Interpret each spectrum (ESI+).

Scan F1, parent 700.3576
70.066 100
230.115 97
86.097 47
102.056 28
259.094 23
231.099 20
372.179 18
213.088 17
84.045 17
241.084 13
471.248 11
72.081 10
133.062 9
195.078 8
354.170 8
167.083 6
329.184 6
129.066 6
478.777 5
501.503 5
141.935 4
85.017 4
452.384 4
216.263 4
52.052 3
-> C30H50N7O12+; most likely C30H49N7O12 as [M+H]+. No structure assigned. This scan alone may not settle the call. RT 221 s.
Structure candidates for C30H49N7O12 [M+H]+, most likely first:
  CCC(C)C(NC(=O)C(CCC(=O)O)NC(=O)C(N)CCC(=O)O)C(=O)NC(C(=O)N1CCCC1C(=O)NC(CC(N)=O)C(=O)O)C(C)C (0.43)
  not listed (0.57)

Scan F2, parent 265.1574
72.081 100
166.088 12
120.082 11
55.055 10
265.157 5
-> Tentative composition C11H25N2O3S+. RT 222 s.

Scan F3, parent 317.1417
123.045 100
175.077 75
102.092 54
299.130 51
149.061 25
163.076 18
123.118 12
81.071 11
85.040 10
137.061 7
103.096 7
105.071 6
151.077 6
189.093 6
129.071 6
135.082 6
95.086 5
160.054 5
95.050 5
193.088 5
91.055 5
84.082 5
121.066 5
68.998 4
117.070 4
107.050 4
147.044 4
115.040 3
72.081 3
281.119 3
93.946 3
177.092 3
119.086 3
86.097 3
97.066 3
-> Tentative composition C18H21O5+. This scan alone may not settle the call. RT 222 s.

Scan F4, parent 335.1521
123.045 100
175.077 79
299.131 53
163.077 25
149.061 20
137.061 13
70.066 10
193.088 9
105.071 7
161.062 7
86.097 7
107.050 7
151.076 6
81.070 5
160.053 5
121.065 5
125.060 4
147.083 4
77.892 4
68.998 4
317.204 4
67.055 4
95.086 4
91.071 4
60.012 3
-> C18H23O6+; most likely C18H22O6 as [M+H]+. No structure assigned. This scan alone may not settle the call. RT 222 s.

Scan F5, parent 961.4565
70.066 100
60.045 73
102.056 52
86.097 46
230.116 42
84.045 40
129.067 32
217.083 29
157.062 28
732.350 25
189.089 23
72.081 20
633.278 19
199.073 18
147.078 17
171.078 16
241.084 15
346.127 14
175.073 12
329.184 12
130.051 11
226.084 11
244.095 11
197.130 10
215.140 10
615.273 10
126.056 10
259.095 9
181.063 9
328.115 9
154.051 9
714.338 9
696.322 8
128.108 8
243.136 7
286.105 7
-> [M+H]+ of C39H64N10O18; a weak lead is CCC(C)C(NC(=O)C(CCC(=O)O)NC(=O)C(CCC(=O)O)NC(=O)C(CO)NC(=O)C(CO)NC(=O)C(N)CO)C(=O)NC(C(=O)N1CCCC1C(=O)NC(CC(N)=O)C(=O)O)C(C)C or something close to it. This scan alone may not settle the call. RT 223 s.
Structure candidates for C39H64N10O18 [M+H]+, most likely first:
  CCC(C)C(NC(=O)C(CCC(=O)O)NC(=O)C(CCC(=O)O)NC(=O)C(CO)NC(=O)C(CO)NC(=O)C(N)CO)C(=O)NC(C(=O)N1CCCC1C(=O)NC(CC(N)=O)C(=O)O)C(C)C (0.10)
  CC(C)CC(NC(=O)C(CCC(=O)O)NC(=O)C(CCC(=O)O)NC(=O)C(CO)NC(=O)C(CO)NC(=O)C(N)CO)C(=O)NC(C(=O)N1CCCC1C(=O)NC(CC(N)=O)C(=O)O)C(C)C (in silico) (0.03)
  not listed (0.87)

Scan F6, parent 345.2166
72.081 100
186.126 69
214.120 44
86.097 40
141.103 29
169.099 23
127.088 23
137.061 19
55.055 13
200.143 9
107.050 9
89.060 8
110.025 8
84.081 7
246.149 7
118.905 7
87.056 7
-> C15H29N4O5+; most likely C15H28N4O5 as [M+H]+. No structure assigned. This scan alone may not settle the call. RT 225 s.
Structure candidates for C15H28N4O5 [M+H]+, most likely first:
  Val-Asn-Ile, CCC(C)C(NC(=O)C(CC(N)=O)NC(=O)C(N)C(C)C)C(=O)O (0.14)
  Val-Asn-Leu, CC(C)CC(NC(=O)C(CC(N)=O)NC(=O)C(N)C(C)C)C(=O)O (0.12)
  not listed (0.74)

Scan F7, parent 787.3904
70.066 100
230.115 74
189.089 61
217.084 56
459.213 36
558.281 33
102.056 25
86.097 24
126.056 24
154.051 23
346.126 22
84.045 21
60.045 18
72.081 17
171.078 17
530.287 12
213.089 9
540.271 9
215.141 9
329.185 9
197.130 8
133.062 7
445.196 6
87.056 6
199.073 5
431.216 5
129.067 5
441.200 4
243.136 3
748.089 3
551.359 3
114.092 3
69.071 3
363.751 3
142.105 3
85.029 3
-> C33H55N8O14+; most likely C33H54N8O14 as [M+H]+. No structure assigned. This scan alone may not settle the call. RT 225 s.

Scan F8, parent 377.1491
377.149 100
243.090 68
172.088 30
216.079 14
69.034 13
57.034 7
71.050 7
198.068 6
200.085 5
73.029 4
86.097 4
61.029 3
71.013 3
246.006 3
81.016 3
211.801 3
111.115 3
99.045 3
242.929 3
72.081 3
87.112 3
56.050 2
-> Tentatively Riboflavin, Cc1cc2nc3c(=O)[nH]c(=O)nc-3n(CC(O)C(O)C(O)CO)c2cc1C (C17H20N4O6, [M+H]+). This scan alone may not settle the call. RT 228 s.
Structure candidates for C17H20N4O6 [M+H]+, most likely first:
  Riboflavin, Cc1cc2nc3c(=O)[nH]c(=O)nc-3n(CC(O)C(O)C(O)CO)c2cc1C (0.58)
  Cc1cc2nc3[nH]c(=O)n(CC(O)C(O)C(O)CO)c(=O)c3nc2cc1C (0.05)
  Cc1cc2nc(-c3nnco3)c(=O)n(CC(O)C(O)C(O)CO)c2cc1C (0.04)
  not listed (0.33)

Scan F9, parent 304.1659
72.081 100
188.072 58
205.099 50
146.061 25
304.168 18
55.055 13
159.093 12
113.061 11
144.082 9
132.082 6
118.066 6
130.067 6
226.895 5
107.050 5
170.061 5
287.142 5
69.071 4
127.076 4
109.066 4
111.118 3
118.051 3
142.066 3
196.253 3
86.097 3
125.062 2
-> Fragments: 205.099 C11H13N2O2+, 188.072 C11H10NO2+, 72.081 C4H10N+. [M+H]+ of C16H21N3O3; a weak lead is Val-trp, CC(C)C(N)C(=O)NC(Cc1c[nH]c2ccccc12)C(=O)O or something close to it. RT 228 s.
Structure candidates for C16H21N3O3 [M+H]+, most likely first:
  Val-trp, CC(C)C(N)C(=O)NC(Cc1c[nH]c2ccccc12)C(=O)O (0.37)
  2-(2-aminopentanoylamino)-3-(1H-indol-3-yl)propanoic acid, CCCC(N)C(=O)NC(Cc1c[nH]c2ccccc12)C(=O)O (0.17)
  not listed (0.46)

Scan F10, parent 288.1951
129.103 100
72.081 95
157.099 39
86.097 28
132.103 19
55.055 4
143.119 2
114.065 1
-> C13H26N3O4+; most likely C13H25N3O4 as [M+H]+. No structure assigned. This scan alone may not settle the call. RT 229 s.
Structure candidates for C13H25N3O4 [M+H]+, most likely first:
  Val-Gly-Ile, CCC(C)C(NC(=O)CNC(=O)C(N)C(C)C)C(=O)O (0.10)
  Val-Gly-Leu, CC(C)CC(NC(=O)CNC(=O)C(N)C(C)C)C(=O)O (0.08)
  not listed (0.82)

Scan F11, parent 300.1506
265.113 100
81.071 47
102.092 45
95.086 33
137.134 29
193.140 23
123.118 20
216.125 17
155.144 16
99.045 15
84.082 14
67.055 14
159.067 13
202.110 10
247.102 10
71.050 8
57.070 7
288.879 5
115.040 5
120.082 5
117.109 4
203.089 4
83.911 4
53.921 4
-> Tentative composition C11H26NO6S+. This scan alone may not settle the call. RT 229 s.

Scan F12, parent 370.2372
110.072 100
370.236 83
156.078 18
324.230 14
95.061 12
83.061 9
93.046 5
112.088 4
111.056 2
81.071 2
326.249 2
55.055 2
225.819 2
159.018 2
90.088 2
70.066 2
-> Tentative composition C18H32N3O5+. This scan alone may not settle the call. RT 232 s.

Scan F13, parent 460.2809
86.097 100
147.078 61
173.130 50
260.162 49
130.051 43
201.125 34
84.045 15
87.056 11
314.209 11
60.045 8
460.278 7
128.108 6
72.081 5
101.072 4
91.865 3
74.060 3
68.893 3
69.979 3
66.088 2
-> Assigned ions: 260.162 C11H22N3O4+, 201.125 C9H17N2O3+, 173.130 C8H17N2O2+, 147.078 C5H11N2O3+, 130.051 C5H8NO3+, 86.097 C5H12N+. C20H38N5O7+; most likely C20H37N5O7 as [M+H]+. No structure assigned. RT 232 s.

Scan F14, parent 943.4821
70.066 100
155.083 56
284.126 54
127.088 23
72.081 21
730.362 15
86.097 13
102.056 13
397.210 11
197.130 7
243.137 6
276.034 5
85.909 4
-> Tentative composition C40H67N10O16+. This scan alone may not settle the call. RT 232 s.

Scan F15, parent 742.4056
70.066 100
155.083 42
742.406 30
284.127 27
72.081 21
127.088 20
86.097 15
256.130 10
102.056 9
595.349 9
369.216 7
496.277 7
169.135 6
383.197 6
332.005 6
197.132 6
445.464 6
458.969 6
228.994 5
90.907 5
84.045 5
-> [M+H]+ of C33H55N7O12; a weak lead is CCC(C)C(NC(=O)C(CCC(=O)O)NC(=O)CNC(=O)C1CCCN1C(=O)C(N)C(C)C)C(=O)NC(C(=O)NC(CCC(=O)O)C(=O)O)C(C)C or something close to it. RT 233 s.
Structure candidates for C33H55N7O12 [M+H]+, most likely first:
  CCC(C)C(NC(=O)C(CCC(=O)O)NC(=O)CNC(=O)C1CCCN1C(=O)C(N)C(C)C)C(=O)NC(C(=O)NC(CCC(=O)O)C(=O)O)C(C)C (0.43)
  CC(C)CC(NC(=O)C(CCC(=O)O)NC(=O)CNC(=O)C1CCCN1C(=O)C(N)C(C)C)C(=O)NC(C(=O)NC(CCC(=O)O)C(=O)O)C(C)C (in silico) (0.03)
  not listed (0.54)

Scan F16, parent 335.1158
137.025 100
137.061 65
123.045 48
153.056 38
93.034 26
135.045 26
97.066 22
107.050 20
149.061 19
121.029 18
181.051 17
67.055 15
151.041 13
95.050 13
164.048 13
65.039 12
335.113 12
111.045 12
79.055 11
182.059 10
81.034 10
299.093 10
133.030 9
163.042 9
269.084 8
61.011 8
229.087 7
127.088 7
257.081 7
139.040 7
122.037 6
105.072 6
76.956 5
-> Assigned ions: 137.061 C8H9O2+, 137.025 C7H5O3+. C17H19O7+; most likely C17H18O7 as [M+H]+. No structure assigned. RT 234 s.
Structure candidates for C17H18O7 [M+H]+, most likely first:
  COc1cc(CO)ccc1OC(CO)C(=O)c1ccc(O)c(O)c1 (in silico) (0.19)
  not listed (0.81)

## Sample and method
Source: Mus musculus
Acquired on: Q Exactive
Study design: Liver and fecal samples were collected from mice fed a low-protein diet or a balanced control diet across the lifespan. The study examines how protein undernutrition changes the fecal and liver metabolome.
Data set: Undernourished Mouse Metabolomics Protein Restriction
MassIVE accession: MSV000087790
